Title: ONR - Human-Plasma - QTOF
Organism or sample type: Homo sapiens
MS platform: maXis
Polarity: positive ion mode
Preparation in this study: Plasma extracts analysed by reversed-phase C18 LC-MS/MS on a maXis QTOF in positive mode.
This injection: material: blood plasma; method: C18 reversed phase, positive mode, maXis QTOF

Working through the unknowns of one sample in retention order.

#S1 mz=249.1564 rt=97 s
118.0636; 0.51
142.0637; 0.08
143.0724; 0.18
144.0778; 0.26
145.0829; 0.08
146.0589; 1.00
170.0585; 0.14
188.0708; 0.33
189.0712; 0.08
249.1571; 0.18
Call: Ion formula probably C12H22N2NaO2+. This ion alone may not settle the call.

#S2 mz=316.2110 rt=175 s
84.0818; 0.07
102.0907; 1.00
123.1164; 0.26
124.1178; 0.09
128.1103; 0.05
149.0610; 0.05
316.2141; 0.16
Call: C16H30NO5+; most likely C16H29NO5 as [M+H]+. No structure assigned. Likely class: Fatty Acyls.
Structure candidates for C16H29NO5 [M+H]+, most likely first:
0.11 COC(=O)CCC(=O)OCCN1C(C)(C)CC(O)CC1(C)C
0.03 CC1(C)CC(OC(=O)CCCC(=O)O)CC(C)(C)N1CCO (in silico)
0.03 COC(=O)CCC(=O)OC1CC(C)(C)N(CCO)C(C)(C)C1 (in silico)
0.83 something else
Assigned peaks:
123.1164 C9H15+
102.0907 C5H12NO+

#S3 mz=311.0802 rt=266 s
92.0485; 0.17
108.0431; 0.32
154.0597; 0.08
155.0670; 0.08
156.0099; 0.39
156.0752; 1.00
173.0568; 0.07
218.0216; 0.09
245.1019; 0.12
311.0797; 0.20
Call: [M+H]+ of C12H14N4O4S, probably Sulfadimethoxine, COc1cc(NS(=O)(=O)c2ccc(N)cc2)nc(OC)n1. Likely class: Benzene and substituted derivatives.
Structure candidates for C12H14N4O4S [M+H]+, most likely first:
0.79 Sulfadimethoxine, COc1cc(NS(=O)(=O)c2ccc(N)cc2)nc(OC)n1
0.09 sulphamoprine, COc1cc(OC)nc(NS(=O)(=O)c2ccc(N)cc2)n1
0.05 Sulfadoxine, COc1ncnc(NS(=O)(=O)c2ccc(N)cc2)c1OC
0.07 something else
Assigned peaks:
311.0797 C12H15N4O4S+ (precursor)
245.1019 C12H13N4O2+ loss of H2O2S
218.0216 C6H8N3O4S+ (*S(=O)(=O)Nc1cc(OC)nc(OC)n1)
156.0752 C6H10N3O2+ (*Nc1cc(OC)nc(OC)n1)
156.0099 C6H6NO2S+ (*S(=O)(=O)c1ccc(N)cc1)
154.0597 C6H8N3O2+ (*Nc1cc(OC)nc(OC)n1)
108.0431 C6H6NO+
92.0485 C6H6N+ (*c1ccc(N)cc1)

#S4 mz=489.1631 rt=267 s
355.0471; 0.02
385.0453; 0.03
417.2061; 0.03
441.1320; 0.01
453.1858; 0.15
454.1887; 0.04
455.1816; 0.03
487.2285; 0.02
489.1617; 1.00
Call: Ion formula probably C24H31ClNaO7+. A better scan would help confirm this.

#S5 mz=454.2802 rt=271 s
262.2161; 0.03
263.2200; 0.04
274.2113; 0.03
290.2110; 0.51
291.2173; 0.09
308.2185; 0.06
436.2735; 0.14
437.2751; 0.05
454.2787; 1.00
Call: C24H40NO7+; most likely C24H39NO7 as [M+H]+. No structure assigned.
Assigned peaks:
454.2787 C24H40NO7+ (precursor)
308.2185 C18H30NO3+
290.2110 C18H28NO2+
263.2200 C14H31O4+
262.2161 C17H28NO+

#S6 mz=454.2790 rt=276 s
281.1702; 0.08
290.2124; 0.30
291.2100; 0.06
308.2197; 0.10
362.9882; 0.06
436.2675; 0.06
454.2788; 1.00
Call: C24H40NO7+; most likely C24H39NO7 as [M+H]+. No structure assigned.

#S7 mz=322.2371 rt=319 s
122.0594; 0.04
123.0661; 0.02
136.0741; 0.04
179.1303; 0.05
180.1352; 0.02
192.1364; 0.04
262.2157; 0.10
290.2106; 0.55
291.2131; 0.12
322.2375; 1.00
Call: Tentatively methyl 12-(5-hydroxy-6-methyl-2-pyridinyl)dodecanoate, COC(=O)CCCCCCCCCCCc1ccc(O)c(C)n1 or a related isomer (C19H31NO3, [M+H]+).
Structure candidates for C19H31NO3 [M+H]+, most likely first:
0.27 methyl 12-(5-hydroxy-6-methyl-2-pyridinyl)dodecanoate, COC(=O)CCCCCCCCCCCc1ccc(O)c(C)n1
0.73 something else
Assigned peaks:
322.2375 C19H32NO3+ (precursor)
290.2106 C18H28NO2+ loss of CH4O
262.2157 C17H28NO+ loss of C2H4O2
192.1364 C12H18NO+
136.0741 C8H10NO+
122.0594 C7H8NO+

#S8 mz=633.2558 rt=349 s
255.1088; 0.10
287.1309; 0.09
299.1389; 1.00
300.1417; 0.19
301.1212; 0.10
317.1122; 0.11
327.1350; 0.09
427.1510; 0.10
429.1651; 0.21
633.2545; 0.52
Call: Ion formula probably C33H37N4O9+.
Assigned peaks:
633.2545 C33H37N4O9+ (precursor)
427.1510 C27H23O5+

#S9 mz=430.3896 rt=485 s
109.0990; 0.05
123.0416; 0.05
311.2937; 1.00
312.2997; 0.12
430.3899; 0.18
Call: Ion formula probably C25H52NO4+.
Assigned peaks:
311.2937 C20H39O2+
123.0416 C7H7O2+
109.0990 C8H13+

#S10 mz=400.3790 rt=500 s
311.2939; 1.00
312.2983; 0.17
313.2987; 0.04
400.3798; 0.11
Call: Tentatively 2-hydroxyethyl-dimethyl-(2-octadecanoyloxyethyl)azanium, CCCCCCCCCCCCCCCCCC(=O)OCC[N+](C)(C)CCO or a related isomer (C24H50NO3, [M]+).
Structure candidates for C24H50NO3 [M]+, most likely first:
0.59 2-hydroxyethyl-dimethyl-(2-octadecanoyloxyethyl)azanium, CCCCCCCCCCCCCCCCCC(=O)OCC[N+](C)(C)CCO
0.41 something else
Assigned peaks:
311.2939 C20H39O2+ loss of C4H11NO

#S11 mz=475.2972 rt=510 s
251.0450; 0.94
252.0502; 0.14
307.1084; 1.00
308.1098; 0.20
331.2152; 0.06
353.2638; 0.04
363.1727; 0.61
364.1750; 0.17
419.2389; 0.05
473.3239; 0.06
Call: C28H44O4P+; most likely C28H43O4P as [M+H]+. No structure assigned. Likely class: Organic phosphoric acids and derivatives.
Structure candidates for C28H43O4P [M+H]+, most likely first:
0.30 bis(2,4-ditert-butylphenyl) hydrogen phosphate, CC(C)(C)c1ccc(OP(=O)(O)Oc2ccc(C(C)(C)C)cc2C(C)(C)C)c(C(C)(C)C)c1
0.07 bis(2,6-ditert-butylphenyl) hydrogen phosphate, CC(C)(C)c1cccc(C(C)(C)C)c1OP(=O)(O)Oc1c(C(C)(C)C)cccc1C(C)(C)C
0.04 CC(C)(C)CC(C)(C)c1ccc(OP(=O)(O)Oc2ccc(C(C)(C)CC(C)(C)C)cc2)cc1
0.03 bis(3,5-ditert-butylphenyl) hydrogen phosphate, CC(C)(C)c1cc(OP(=O)(O)Oc2cc(C(C)(C)C)cc(C(C)(C)C)c2)cc(C(C)(C)C)c1
0.56 something else
Assigned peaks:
307.1084 C16H20O4P+

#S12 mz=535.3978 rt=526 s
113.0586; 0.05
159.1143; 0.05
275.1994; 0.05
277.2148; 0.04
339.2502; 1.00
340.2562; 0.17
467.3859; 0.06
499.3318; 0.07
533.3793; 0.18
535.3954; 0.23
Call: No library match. Tentative formulas, best first: C32H55O6+ (score 0.69, explains 82%). If right, neutral C32H54O6, [M+H]+. Assuming C32H55O6+: assigned ions: 339.2502 C20H35O4+, 277.2148 C18H29O2+, 275.1994 C18H27O2+, 159.1143 C12H15+, 113.0586 C6H9O2+.

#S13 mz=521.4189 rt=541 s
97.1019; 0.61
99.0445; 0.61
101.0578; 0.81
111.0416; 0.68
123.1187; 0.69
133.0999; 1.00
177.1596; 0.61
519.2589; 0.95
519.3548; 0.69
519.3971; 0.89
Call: Ion formula probably C32H57O5+. A better scan would help confirm this.
Assigned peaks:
133.0999 C10H13+
111.0416 C6H7O2+
101.0578 C5H9O2+
99.0445 C5H7O2+
97.1019 C7H13+

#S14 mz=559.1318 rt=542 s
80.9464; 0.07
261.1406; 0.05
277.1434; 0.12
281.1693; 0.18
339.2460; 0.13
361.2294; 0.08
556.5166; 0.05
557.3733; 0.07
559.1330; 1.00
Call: Reads as siloxane background ion. A better scan would help confirm this.

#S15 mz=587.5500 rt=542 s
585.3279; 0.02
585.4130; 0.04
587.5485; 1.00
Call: Ion formula C36H72N2NaO2+; adduct and structure open. This ion alone may not settle the call.

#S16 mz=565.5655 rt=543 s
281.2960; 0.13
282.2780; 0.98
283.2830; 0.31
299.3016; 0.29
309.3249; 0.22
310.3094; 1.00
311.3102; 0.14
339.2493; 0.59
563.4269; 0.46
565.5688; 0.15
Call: Tentatively N-[2-(hexadecanoylamino)ethyl]octadecanamide, CCCCCCCCCCCCCCCCCC(=O)NCCNC(=O)CCCCCCCCCCCCCCC or a related isomer (C36H72N2O2, [M+H]+). Likely class: Fatty Acyls.
Structure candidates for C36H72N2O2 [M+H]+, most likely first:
0.67 N-[2-(hexadecanoylamino)ethyl]octadecanamide, CCCCCCCCCCCCCCCCCC(=O)NCCNC(=O)CCCCCCCCCCCCCCC
0.33 something else
Assigned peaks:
310.3094 C20H40NO+
309.3249 C20H41N2+
299.3016 C18H39N2O+
282.2780 C18H36NO+

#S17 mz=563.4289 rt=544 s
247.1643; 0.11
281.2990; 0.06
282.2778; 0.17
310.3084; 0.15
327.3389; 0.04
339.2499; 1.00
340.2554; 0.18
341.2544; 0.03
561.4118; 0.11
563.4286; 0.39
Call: C32H60NaO6+; most likely C32H60O6 as [M+Na]+. No structure assigned. A better scan would help confirm this.

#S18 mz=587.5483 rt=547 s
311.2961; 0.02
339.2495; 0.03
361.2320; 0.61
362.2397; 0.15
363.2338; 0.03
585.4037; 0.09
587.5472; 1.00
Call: Ion formula C36H72N2NaO2+; adduct and structure open. This ion alone may not settle the call.

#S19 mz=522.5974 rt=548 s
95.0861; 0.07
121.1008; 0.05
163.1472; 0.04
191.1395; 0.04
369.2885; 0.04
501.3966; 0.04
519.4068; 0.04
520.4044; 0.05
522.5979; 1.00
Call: Ion formula probably C36H76N+. A better scan would help confirm this.

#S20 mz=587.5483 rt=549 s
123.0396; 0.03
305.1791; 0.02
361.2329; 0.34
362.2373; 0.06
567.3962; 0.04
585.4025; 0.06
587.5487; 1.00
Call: Ion formula C36H72N2NaO2+; adduct and structure open. This ion alone may not settle the call.

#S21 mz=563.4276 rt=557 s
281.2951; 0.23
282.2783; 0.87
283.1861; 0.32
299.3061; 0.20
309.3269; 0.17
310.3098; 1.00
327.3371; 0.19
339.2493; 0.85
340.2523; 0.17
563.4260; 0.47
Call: Ion formula probably C32H60NaO6+. A better scan would help confirm this.

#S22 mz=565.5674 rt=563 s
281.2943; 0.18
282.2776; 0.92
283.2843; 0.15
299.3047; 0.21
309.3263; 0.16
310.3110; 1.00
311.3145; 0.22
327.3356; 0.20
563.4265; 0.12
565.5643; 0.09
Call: Ion formula C36H73N2O2+; adduct and structure open. Likely class: Fatty Acyls.
Assigned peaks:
565.5643 C36H73N2O2+ (precursor)
327.3356 C20H43N2O+
309.3263 C20H41N2+
299.3047 C18H39N2O+
282.2776 C18H36NO+
281.2943 C18H37N2+

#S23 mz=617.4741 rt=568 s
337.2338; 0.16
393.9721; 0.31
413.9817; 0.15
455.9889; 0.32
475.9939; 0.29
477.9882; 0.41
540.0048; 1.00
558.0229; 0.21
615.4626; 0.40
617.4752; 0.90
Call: Ion formula probably C36H66NaO6+. A better scan would help confirm this. Much of the strong signal is not assigned to this ion.

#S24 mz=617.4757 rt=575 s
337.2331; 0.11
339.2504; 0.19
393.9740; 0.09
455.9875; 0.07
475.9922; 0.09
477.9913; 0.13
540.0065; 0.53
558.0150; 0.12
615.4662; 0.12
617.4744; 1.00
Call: Ion formula probably C36H66NaO6+. A better scan would help confirm this.

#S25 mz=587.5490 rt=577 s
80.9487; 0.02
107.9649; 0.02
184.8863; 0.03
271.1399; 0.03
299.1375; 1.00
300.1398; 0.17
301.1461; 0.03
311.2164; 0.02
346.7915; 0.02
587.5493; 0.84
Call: Ion formula C36H72N2NaO2+; adduct and structure open. This ion alone may not settle the call.

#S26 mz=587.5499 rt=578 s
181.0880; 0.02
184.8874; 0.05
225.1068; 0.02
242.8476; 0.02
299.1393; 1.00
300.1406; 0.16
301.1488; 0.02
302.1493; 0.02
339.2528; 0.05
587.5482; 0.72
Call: Ion formula C36H72N2NaO2+; adduct and structure open. This ion alone may not settle the call.

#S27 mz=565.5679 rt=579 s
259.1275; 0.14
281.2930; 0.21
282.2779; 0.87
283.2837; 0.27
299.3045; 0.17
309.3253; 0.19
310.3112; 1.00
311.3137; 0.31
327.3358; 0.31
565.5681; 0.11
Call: Ion formula C36H73N2O2+; adduct and structure open.

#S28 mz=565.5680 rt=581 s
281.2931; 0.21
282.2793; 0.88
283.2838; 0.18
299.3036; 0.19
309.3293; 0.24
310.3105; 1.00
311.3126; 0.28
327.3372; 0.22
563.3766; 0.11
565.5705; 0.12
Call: Tentatively N-[2-(hexadecanoylamino)ethyl]octadecanamide, CCCCCCCCCCCCCCCCCC(=O)NCCNC(=O)CCCCCCCCCCCCCCC or a related isomer (C36H72N2O2, [M+H]+).
Structure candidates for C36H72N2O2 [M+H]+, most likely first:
0.42 N-[2-(hexadecanoylamino)ethyl]octadecanamide, CCCCCCCCCCCCCCCCCC(=O)NCCNC(=O)CCCCCCCCCCCCCCC
0.58 something else
Assigned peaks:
310.3105 C20H40NO+
299.3036 C18H39N2O+
282.2793 C18H36NO+
281.2931 C18H37N2+

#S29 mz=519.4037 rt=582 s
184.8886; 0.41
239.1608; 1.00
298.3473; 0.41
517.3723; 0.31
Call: Ion formula probably C32H55O5+. A better scan would help confirm this.

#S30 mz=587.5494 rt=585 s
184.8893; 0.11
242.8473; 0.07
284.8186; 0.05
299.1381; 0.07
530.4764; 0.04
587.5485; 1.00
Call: Ion formula C36H72N2NaO2+; adduct and structure open. This ion alone may not settle the call.

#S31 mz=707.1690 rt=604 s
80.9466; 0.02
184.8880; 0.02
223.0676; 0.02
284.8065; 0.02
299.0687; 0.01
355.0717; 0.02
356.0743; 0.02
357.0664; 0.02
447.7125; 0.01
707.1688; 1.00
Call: Reads as siloxane background ion. A better scan would help confirm this.

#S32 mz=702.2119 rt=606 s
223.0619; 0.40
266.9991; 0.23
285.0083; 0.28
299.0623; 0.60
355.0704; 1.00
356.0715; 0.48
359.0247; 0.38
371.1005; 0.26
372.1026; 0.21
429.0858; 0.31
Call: Reads as siloxane background ion.

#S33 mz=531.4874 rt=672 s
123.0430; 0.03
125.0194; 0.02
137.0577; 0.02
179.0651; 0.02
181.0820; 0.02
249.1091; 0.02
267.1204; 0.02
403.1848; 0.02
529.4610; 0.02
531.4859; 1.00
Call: Ion formula C32H64N2NaO2+; adduct and structure open. This ion alone may not settle the call.

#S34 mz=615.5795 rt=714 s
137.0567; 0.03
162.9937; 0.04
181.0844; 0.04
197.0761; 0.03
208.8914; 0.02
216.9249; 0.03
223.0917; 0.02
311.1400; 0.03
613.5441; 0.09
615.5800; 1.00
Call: Ion formula C38H76N2NaO2+; adduct and structure open. This ion alone may not settle the call.
